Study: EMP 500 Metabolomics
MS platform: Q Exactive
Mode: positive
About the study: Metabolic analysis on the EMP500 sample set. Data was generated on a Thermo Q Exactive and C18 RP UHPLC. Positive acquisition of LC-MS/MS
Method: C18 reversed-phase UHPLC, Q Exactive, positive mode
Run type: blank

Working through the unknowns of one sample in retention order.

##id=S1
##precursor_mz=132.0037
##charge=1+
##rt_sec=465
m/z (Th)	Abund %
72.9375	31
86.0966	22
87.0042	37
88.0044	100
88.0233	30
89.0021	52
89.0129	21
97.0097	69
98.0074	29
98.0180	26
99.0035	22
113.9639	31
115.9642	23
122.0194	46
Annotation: Formula: undetermined. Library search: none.

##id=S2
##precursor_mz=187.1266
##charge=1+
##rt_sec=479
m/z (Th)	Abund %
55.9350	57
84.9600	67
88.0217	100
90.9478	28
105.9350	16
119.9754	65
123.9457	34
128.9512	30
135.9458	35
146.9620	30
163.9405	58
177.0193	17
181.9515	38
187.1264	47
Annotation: Tentative composition C9H19N2S+. This spectrum alone may not be enough to confirm it. Much of the strong signal is not assigned to this ion.

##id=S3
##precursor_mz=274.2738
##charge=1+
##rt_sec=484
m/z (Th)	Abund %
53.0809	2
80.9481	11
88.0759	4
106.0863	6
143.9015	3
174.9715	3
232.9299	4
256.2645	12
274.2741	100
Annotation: The ion is C16H36NO2+.

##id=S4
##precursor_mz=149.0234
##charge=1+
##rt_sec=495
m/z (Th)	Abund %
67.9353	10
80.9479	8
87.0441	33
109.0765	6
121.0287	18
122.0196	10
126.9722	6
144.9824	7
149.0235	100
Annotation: The ion is C8H5O3+. This scan alone may not settle the call.

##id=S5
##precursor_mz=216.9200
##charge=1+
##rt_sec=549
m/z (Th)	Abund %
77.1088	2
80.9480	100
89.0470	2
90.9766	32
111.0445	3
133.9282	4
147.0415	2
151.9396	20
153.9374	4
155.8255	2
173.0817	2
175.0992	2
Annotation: Reads as inorganic or metal-containing ion.

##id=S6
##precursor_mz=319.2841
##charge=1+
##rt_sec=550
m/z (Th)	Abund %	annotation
57.0704	16	C4H9+
71.0858	29	C5H11+
80.9481	28
82.9450	14
85.1012	13	C6H13+
89.0598	100
90.9762	7
115.1060	7
127.0088	8
133.0863	8
151.0969	27	C6H15O4+
184.8900	9
259.1267	7
272.9162	7
Annotation: C18H39O4+; most likely C18H38O4 as [M+H]+. No structure assigned.
Structure candidates for C18H38O4 [M+H]+, most likely first: Triethylene Glycol Monododecyl Ether, CCCCCCCCCCCCOCCOCCOCCO (0.30); something else (0.70)

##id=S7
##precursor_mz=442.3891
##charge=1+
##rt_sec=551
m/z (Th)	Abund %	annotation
73.0286	55	C3H5O2+
80.9479	21
82.9451	4
184.8890	25
256.2269	21	C15H30NO2+
370.3687	19	C23H48NO2+
442.3890	100	C26H52NO4+ (precursor)
Annotation: Tentative composition C26H52NO4+.

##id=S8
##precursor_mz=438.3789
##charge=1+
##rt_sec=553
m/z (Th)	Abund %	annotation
57.0704	32	C4H9+
71.0857	25	C5H11+
73.0287	44	C3H5O2+
80.9481	4
85.1013	25	C6H13+
89.0598	100
99.1170	3
133.0860	63
151.0961	3
177.1120	12
195.1217	4
239.1490	43	C10H23O6+
240.1537	2
393.3227	11	C21H45O6+
Annotation: [M+NH4]+ of C23H48O6; a weak lead is 2-[2-[2-[2-(2-tridecoxyethoxy)ethoxy]ethoxy]ethoxy]ethanol, CCCCCCCCCCCCCOCCOCCOCCOCCOCCO or something close to it.
Structure candidates for C23H48O6 [M+NH4]+, most likely first: 2-[2-[2-[2-(2-tridecoxyethoxy)ethoxy]ethoxy]ethoxy]ethanol, CCCCCCCCCCCCCOCCOCCOCCOCCOCCO (0.25); something else (0.75)

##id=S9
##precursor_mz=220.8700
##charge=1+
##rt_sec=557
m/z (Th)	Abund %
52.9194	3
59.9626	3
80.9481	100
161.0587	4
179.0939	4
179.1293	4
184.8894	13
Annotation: Reads as inorganic or metal-containing ion.

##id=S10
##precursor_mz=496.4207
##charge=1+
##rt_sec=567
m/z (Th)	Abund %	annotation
57.0704	24	C4H9+
71.0859	26	C5H11+
73.0287	9	C3H5O2+
85.1014	17	C6H13+
87.9684	4
89.0598	100
104.9021	4
133.0860	60
168.9616	4
177.1118	9
283.1752	20	C12H27O7+
479.3919	6
Annotation: [M+NH4]+ of C26H54O7; a weak lead is 3,6,9,12,15,18-Hexaoxadotriacontan-1-ol, CCCCCCCCCCCCCCOCCOCCOCCOCCOCCOCCO or something close to it.
Structure candidates for C26H54O7 [M+NH4]+, most likely first: 3,6,9,12,15,18-Hexaoxadotriacontan-1-ol, CCCCCCCCCCCCCCOCCOCCOCCOCCOCCOCCO (0.35); something else (0.65)

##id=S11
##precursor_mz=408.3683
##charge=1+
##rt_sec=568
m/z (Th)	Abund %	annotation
57.0704	29	C4H9+
71.0858	21	C5H11+
73.0289	9	C3H5O2+
85.1014	15	C6H13+
89.0598	100
107.0706	4
133.0860	44
151.0968	9	C6H15O4+
177.1122	11
195.1227	53	C8H19O5+
213.7792	2
256.8676	2
279.8232	2
391.3445	11
Annotation: [M+NH4]+ of C22H46O5; a weak lead is 2-[2-[2-(2-tetradecoxyethoxy)ethoxy]ethoxy]ethanol, CCCCCCCCCCCCCCOCCOCCOCCOCCO or something close to it.
Structure candidates for C22H46O5 [M+NH4]+, most likely first: 2-[2-[2-(2-tetradecoxyethoxy)ethoxy]ethoxy]ethanol, CCCCCCCCCCCCCCOCCOCCOCCOCCO (0.62); something else (0.38)

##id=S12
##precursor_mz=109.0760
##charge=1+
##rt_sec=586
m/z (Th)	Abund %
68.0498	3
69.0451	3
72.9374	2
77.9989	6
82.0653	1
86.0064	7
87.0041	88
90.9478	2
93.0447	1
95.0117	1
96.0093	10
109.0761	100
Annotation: C6H9N2+; most likely C6H8N2 as [M+H]+. No structure assigned.

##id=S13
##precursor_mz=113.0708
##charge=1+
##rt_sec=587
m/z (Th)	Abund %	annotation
59.0608	26	C2H7N2+
68.0499	15	C4H6N+
69.0451	32	C3H5N2+
70.0654	7	C4H8N+
71.0607	5	C3H7N2+
72.0811	21
83.0605	27	C4H7N2+
85.0762	8	C4H9N2+
89.0021	23
90.0008	9
96.0809	14
98.0073	19
99.0062	6
113.0710	100	C5H9N2O+ (precursor)
Annotation: C5H9N2O+; most likely C5H8N2O as [M+H]+. No structure assigned.

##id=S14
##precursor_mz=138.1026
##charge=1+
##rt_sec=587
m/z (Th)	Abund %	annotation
56.0500	4	C3H6N+
57.0451	3	C2H5N2+
94.0653	2	C6H8N+
96.0808	3	C6H10N+
97.0761	10	C5H9N2+
98.0601	4
110.0716	3	C5H8N3+
111.0554	6
111.0919	3	C6H11N2+
113.9638	4
121.0397	6
121.0760	6	C7H9N2+
122.0001	3
138.1024	100	C7H12N3+ (precursor)
Annotation: Tentative composition C7H12N3+.

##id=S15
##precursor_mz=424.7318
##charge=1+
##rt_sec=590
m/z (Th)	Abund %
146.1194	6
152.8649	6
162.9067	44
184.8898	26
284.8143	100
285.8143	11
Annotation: Reads as inorganic or metal-containing ion. This scan alone may not settle the call.

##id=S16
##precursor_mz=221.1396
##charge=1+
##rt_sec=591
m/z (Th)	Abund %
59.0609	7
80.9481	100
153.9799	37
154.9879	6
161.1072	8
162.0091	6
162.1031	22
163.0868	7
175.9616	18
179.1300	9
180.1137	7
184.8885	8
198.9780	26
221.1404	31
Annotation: The ion is C11H17N4O+. Another ion of the same compound would help confirm this. Much of the strong signal is not assigned to this ion.

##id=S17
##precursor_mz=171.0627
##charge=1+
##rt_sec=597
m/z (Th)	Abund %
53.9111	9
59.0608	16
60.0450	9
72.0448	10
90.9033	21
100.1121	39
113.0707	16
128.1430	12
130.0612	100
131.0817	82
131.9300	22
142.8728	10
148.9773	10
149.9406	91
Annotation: Tentative composition C6H12NaO4+. This spectrum alone may not be enough to confirm it. Much of the strong signal is not assigned to this ion.

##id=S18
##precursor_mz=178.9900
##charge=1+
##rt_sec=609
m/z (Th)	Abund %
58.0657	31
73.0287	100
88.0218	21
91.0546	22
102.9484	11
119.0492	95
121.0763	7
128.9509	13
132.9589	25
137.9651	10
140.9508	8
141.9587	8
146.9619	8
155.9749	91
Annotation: Likely iron adduct ion: FeC6H7N2O+.

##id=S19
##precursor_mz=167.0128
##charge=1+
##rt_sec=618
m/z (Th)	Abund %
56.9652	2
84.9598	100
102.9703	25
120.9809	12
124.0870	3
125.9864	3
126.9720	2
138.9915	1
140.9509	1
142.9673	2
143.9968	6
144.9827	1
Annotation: Reads as inorganic or metal-containing ion.

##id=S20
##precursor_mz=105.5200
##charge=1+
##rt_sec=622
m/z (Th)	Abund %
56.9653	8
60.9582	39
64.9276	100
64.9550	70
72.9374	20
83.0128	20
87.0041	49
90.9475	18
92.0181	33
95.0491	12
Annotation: Formula: undetermined. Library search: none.

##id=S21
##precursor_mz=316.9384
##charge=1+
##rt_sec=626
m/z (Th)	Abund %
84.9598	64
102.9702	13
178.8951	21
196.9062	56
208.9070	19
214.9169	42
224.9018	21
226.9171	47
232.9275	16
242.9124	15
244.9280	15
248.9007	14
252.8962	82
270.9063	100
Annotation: Reads as inorganic or metal-containing ion.

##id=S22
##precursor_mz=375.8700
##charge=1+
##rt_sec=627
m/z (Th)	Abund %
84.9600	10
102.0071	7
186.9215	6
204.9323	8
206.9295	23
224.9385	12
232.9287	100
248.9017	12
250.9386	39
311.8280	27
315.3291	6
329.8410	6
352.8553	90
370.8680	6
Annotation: Reads as inorganic or metal-containing ion.

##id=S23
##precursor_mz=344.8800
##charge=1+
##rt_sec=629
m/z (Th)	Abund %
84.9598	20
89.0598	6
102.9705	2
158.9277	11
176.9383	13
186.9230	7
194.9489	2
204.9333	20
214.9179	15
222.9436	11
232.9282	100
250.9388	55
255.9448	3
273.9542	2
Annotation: Reads as inorganic or metal-containing ion.

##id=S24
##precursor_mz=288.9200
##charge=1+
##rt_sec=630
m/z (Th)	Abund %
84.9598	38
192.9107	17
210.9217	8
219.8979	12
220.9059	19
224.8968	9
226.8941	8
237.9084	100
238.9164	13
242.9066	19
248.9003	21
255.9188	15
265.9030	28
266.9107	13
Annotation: Reads as inorganic or metal-containing ion.

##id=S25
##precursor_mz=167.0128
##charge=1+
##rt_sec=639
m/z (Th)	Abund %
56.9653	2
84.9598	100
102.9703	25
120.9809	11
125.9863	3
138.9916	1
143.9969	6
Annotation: Likely calcium adduct ion: CaC5H7N2O2+.

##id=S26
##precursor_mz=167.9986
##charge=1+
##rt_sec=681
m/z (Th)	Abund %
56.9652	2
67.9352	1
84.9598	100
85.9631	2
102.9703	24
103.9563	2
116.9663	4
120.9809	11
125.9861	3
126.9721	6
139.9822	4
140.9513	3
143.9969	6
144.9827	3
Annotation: Reads as inorganic or metal-containing ion.

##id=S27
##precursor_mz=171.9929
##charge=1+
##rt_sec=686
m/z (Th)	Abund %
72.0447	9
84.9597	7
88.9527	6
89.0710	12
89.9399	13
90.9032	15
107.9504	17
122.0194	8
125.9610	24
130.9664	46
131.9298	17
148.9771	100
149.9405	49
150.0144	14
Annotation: Reads as inorganic or metal-containing ion.

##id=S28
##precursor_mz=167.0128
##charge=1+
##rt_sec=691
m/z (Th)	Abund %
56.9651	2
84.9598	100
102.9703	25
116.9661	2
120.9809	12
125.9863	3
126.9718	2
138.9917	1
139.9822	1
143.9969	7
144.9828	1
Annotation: Reads as inorganic or metal-containing ion.
